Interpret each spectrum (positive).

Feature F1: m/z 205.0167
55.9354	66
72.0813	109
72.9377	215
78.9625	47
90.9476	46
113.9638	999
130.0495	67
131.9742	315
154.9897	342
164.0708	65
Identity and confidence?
Likely inorganic or metal-containing ion. RT 720 s.

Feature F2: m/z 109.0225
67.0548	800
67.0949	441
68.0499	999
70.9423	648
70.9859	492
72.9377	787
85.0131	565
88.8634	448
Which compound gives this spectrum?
Likely inorganic or metal-containing ion. A better scan would help confirm this. RT 722 s.

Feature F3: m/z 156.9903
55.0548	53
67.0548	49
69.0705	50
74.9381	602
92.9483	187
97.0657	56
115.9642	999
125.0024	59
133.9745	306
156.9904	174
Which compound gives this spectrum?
Likely inorganic or metal-containing ion. RT 724 s.

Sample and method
Organism or sample type: Mus musculus domesticus
Instrument: Q Exactive
Material: serum
Title: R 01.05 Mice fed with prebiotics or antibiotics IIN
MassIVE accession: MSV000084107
